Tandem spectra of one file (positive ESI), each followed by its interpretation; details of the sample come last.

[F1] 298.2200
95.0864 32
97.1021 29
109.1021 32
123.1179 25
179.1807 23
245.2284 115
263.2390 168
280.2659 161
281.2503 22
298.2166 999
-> Small ions: 123.1179 C9H15+, 109.1021 C8H13+, 97.1021 C7H13+, 95.0864 C7H11+. No confident formula. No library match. RT = 1290 s

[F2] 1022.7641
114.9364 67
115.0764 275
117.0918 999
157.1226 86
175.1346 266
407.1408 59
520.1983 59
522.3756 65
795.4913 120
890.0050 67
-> [M+NH4]+ of C51H104O18; best candidate, uncertain: CC(O)COC(C)COC(C)COC(C)COC(C)COC(C)COC(C)COC(C)COC(C)COC(C)COC(C)COC(C)COC(C)COC(C)COC(C)COC(C)COC(C)CO. This scan alone may not settle the call. Estimated probability 0.55. RT = 1298 s.
Annotated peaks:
- m/z 115.0764 C6H11O2+
- m/z 117.0918 C6H13O2+
- m/z 175.1346 C9H19O3+
Candidates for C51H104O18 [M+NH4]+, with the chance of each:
- CC(O)COC(C)COC(C)COC(C)COC(C)COC(C)COC(C)COC(C)COC(C)COC(C)COC(C)COC(C)COC(C)COC(C)COC(C)COC(C)COC(C)CO, p=0.55
- something else, p=0.45

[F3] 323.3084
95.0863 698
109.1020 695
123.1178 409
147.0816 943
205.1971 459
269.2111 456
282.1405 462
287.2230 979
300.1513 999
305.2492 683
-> Tentative composition C20H39N2O+. Estimated probability 0.59. RT = 1316 s.
Annotated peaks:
- m/z 95.0863 C7H11+
- m/z 109.1020 C8H13+
- m/z 123.1178 C9H15+
- m/z 147.0816 C10H11O+
- m/z 205.1971 C15H25+

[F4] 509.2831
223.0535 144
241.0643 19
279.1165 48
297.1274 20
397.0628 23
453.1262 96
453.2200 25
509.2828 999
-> Likely formula C29H43O4P ([M+Na]+, ion C29H43NaO4P+). This ion alone may not settle the call. Estimated probability 0.81. RT = 1325 s.
Annotated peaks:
- m/z 297.1274 C15H22O4P+
- m/z 453.2200 C25H35NaO4P+
- m/z 509.2828 C29H43NaO4P+ precursor

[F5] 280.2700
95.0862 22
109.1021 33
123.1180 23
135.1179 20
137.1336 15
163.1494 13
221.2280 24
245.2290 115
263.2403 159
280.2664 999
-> No confident formula. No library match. RT = 1335 s

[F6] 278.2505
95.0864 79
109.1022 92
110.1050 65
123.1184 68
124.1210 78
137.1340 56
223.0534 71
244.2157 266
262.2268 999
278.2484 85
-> Ion formula C18H32NO+; adduct and structure open. This scan alone may not settle the call. RT = 1349 s

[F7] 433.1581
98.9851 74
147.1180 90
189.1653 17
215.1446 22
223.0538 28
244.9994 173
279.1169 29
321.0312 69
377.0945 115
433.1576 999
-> Mass differences fit C4H8 to 377.0945. Small ions: 147.1180 C11H15+. No confident formula. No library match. RT = 1355 s

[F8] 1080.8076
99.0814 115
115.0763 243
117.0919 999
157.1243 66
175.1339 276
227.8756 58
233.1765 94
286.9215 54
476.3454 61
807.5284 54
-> Likely formula C54H110O19 ([M+NH4]+, ion C54H114NO19+). Likely class: Organooxygen compounds. Estimated probability 0.80. RT = 1373 s.
Annotated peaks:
- m/z 99.0814 C6H11O+
- m/z 115.0763 C6H11O2+
- m/z 117.0919 C6H13O2+
- m/z 157.1243 C9H17O2+
- m/z 175.1339 C9H19O3+
- m/z 233.1765 C12H25O4+
Candidates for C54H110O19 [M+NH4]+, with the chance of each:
- CC(O)COC(C)COC(C)COC(C)COC(C)COC(C)COC(C)COC(C)COC(C)COC(C)COC(C)COC(C)COC(C)COC(C)COC(C)COC(C)COC(C)COC(C)CO, p=0.45
- something else, p=0.55

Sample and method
Sample origin: Mus musculus
MS platform: LTQ Orbitrap Velos
Preparation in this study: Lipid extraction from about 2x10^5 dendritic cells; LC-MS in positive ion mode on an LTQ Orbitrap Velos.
Treatment: mock inoculum
Material: dendritic cells
Time: 12 h
Method: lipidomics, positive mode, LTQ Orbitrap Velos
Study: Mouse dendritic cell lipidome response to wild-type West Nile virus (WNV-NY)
